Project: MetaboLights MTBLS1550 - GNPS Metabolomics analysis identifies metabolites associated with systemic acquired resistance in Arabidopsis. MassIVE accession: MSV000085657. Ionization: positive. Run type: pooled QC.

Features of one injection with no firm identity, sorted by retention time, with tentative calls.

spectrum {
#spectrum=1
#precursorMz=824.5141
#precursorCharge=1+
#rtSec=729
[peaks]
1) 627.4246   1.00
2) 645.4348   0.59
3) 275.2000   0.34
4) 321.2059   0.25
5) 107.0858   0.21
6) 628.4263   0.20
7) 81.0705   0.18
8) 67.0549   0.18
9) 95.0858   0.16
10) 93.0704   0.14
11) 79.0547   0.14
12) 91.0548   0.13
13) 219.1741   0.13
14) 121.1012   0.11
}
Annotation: Fragments with one fitting formula: 121.1012 C9H13+, 107.0858 C8H11+, 95.0858 C7H11+, 93.0704 C7H9+, 91.0548 C7H7+, 81.0705 C6H9+, 79.0547 C6H7+.

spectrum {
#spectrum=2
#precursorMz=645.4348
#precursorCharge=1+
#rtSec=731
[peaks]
1) 645.4361   1.00 <C38H61O8+ precursor>
2) 627.4243   0.65 <C38H59O7+ loss of H2O>
3) 613.4090   0.51 <C37H57O7+ loss of CH4O>
4) 321.2060   0.50 <C19H29O4+>
5) 81.0705   0.43 <C6H9+>
6) 67.0550   0.36 <C5H7+>
7) 95.0859   0.30 <C7H11+>
8) 93.0702   0.30 <C7H9+>
9) 79.0548   0.25 <C6H7+>
10) 105.0704   0.22 <C8H9+>
11) 91.0548   0.22 <C7H7+>
12) 275.2002   0.19 <C18H27O2+>
13) 349.2360   0.17
14) 107.0859   0.16 <C8H11+>
}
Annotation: Best ion formula, uncertain: C38H61O8+. Confidence 0.78.

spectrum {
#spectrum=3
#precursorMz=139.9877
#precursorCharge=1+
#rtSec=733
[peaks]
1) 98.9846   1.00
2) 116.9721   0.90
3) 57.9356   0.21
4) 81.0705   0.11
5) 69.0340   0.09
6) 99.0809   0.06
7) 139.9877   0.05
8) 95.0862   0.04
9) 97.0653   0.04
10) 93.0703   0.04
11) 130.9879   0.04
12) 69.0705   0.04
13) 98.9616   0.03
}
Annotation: No annotation.
